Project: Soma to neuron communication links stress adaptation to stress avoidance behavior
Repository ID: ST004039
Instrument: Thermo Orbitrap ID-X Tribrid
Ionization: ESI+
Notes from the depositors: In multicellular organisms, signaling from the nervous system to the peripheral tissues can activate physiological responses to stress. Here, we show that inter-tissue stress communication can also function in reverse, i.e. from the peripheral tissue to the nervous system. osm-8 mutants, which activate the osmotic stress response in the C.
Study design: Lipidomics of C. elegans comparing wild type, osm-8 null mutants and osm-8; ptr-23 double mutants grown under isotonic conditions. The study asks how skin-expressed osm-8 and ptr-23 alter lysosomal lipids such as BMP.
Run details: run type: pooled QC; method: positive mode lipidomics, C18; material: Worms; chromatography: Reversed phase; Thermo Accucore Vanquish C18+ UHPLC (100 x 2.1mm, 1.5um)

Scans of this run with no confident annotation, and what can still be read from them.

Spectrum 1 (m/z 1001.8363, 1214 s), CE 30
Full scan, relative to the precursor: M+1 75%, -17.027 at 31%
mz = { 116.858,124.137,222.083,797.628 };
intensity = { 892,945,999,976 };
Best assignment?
Tentative composition C65H110NO6+. What was isolated is the M+1 isotope of that ion.

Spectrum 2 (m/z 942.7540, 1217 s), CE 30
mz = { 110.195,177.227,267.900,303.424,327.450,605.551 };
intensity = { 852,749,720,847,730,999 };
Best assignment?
Tentative composition C61H100NO6+. This scan alone may not settle the call. Much of the strong signal is not assigned to this ion. The spectrum may be mixed.

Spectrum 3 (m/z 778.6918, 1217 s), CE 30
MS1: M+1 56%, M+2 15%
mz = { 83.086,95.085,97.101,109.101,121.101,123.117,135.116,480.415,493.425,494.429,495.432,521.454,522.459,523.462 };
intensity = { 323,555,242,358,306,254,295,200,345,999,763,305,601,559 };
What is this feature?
The ion is C48H92NO6+.

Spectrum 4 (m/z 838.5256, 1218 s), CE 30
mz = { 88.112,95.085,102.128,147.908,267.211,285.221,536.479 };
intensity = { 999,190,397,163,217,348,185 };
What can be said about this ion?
Low-mass fragments fit 95.085 C7H11+, 88.112 C5H14N+. The spectrum may be mixed.

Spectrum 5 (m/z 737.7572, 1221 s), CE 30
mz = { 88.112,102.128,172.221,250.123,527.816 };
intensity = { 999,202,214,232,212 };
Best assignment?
Low-mass fragments fit 102.128 C6H16N+, 88.112 C5H14N+.

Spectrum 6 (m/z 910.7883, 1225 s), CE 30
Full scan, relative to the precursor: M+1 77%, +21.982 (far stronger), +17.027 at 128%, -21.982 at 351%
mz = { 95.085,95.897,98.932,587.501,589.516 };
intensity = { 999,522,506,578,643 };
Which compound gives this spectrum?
Tentative composition C58H104NO6+. This scan alone may not settle the call.

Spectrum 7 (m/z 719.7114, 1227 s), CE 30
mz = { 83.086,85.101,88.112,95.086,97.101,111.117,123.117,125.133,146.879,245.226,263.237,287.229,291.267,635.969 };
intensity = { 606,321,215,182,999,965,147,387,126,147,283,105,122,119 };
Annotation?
Low-mass fragments fit 123.117 C9H15+, 111.117 C8H15+, 97.101 C7H13+, 95.086 C7H11+, 88.112 C5H14N+, 85.101 C6H13+, 83.086 C6H11+.

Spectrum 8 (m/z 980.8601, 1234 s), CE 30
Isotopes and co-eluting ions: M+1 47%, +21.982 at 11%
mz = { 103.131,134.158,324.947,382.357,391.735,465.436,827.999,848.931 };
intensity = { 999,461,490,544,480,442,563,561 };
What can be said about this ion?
Tentative composition C63H114NO6+. This scan alone may not settle the call. Much of the strong signal is not assigned to this ion.

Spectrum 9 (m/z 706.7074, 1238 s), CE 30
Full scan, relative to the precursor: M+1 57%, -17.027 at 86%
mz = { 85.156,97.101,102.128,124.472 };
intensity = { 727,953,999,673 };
label = ["","C7H13+","C6H16N+",""]
What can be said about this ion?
Tentative composition C46H92NO3+. This scan alone may not settle the call. (p = 0.89)

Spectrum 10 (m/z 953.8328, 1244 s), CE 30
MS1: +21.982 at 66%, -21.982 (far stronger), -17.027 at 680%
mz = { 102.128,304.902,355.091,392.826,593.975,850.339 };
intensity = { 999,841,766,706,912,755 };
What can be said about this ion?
Tentative composition C61H110NO6+. What was isolated is the M+1 isotope of that ion.

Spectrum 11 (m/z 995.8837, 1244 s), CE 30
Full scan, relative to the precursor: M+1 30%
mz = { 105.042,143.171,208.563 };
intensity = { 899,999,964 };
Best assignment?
Tentative composition C64H116NO6+. What was isolated is the M+1 isotope of that ion.

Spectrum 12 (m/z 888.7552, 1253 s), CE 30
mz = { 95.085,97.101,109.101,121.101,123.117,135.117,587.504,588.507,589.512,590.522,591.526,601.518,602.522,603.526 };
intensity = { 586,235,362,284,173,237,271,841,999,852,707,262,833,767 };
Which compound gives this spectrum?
Low-mass fragments fit 135.117 C10H15+, 123.117 C9H15+, 121.101 C9H13+, 109.101 C8H13+, 97.101 C7H13+, 95.085 C7H11+.

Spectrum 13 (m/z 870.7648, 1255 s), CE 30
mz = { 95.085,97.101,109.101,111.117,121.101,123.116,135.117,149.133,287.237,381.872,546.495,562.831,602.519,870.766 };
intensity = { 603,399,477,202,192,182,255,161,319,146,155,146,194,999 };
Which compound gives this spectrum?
Low-mass fragments fit 135.117 C10H15+, 121.101 C9H13+, 109.101 C8H13+, 97.101 C7H13+, 95.085 C7H11+.

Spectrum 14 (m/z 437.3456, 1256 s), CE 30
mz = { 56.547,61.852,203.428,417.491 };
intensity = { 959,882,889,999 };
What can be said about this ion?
The ion is C26H46NO4+. What was isolated is the M+1 isotope of that ion.

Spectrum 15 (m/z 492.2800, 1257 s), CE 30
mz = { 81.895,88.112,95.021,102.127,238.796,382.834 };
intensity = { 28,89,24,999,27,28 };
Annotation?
Low-mass fragments fit 102.127 C6H16N+, 88.112 C5H14N+. Formula candidates: C23H42NO10+ 0.55.

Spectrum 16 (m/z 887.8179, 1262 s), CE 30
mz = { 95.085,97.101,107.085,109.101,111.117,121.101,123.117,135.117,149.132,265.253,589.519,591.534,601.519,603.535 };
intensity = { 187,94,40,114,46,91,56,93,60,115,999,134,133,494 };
label = ["C7H11+","C7H13+","","C8H13+","C8H15+","C9H13+","C9H15+","C10H15+","C11H17+","C18H33O+","C38H69O4+","C38H71O4+","C39H69O4+","C39H71O4+"]
Identity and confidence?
Tentative composition C56H107N2O5+. (p = 0.81)

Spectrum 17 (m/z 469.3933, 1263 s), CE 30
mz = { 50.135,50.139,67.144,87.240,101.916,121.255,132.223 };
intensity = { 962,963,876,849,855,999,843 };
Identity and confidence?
Tentative composition C24H54NO7+. What was isolated is the M+1 isotope of that ion.

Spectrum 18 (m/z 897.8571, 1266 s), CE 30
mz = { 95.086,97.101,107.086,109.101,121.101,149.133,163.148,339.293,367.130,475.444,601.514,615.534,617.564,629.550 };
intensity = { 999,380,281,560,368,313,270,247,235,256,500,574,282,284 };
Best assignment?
Low-mass fragments fit 163.148 C12H19+, 121.101 C9H13+, 109.101 C8H13+, 97.101 C7H13+, 95.086 C7H11+.

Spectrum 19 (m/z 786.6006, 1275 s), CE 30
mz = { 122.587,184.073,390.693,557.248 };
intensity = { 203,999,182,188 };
label = ["","C5H15NO4P+","",""]
Identity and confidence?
The ion is C44H85NO8P+. Likely class: Glycerophospholipids. (p = 0.99)

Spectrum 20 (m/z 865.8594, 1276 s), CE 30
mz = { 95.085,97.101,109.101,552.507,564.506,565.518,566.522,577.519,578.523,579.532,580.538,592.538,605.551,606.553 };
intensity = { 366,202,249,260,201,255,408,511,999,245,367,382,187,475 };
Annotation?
Low-mass fragments fit 109.101 C8H13+, 97.101 C7H13+, 95.085 C7H11+.

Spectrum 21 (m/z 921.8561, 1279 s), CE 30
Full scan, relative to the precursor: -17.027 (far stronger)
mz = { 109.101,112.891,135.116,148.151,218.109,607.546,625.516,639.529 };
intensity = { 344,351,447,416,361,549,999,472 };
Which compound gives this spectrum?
Tentative composition C57H113N2O6+. This ion alone may not settle the call.

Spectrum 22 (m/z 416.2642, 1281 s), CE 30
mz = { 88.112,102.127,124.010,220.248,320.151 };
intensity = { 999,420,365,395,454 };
label = ["C5H14N+","C6H16N+","","",""]
Identity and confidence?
Tentative composition C21H38NO7+. (p = 0.54)

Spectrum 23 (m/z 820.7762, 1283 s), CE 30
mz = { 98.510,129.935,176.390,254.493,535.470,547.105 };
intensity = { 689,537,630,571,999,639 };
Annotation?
Tentative composition C52H102NO5+. This ion alone may not settle the call. Much of the strong signal is not assigned to this ion.

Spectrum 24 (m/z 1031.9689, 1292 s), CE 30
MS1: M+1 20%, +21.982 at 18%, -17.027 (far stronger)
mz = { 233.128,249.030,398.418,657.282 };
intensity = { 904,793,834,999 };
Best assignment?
Tentative composition C65H127N2O6+. This ion alone may not settle the call. Much of the strong signal is not assigned to this ion.

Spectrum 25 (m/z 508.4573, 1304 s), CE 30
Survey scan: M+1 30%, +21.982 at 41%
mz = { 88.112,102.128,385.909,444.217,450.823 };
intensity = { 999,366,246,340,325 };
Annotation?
Low-mass fragments fit 102.128 C6H16N+, 88.112 C5H14N+.

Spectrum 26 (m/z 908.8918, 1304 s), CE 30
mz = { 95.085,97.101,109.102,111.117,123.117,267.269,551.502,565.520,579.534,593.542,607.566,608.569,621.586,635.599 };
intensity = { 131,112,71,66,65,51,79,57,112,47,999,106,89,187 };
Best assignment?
Tentative composition C58H116NO5+. The spectrum may be mixed.

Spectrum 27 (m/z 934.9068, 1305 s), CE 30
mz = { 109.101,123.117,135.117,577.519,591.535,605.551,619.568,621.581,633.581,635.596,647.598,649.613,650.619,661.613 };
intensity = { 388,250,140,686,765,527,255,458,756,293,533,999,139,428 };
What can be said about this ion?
Low-mass fragments fit 135.117 C10H15+, 123.117 C9H15+, 109.101 C8H13+. The spectrum may be mixed.

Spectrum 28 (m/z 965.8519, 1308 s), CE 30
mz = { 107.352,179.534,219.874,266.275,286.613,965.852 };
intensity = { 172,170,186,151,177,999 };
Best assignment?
The ion is C61H114NaO6+. This ion alone may not settle the call. The spectrum may be mixed.

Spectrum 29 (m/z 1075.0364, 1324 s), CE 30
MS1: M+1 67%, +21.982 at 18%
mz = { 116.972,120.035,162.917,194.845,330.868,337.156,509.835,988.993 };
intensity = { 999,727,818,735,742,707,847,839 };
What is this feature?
Tentative composition C69H136NO6+. Much of the strong signal is not assigned to this ion.
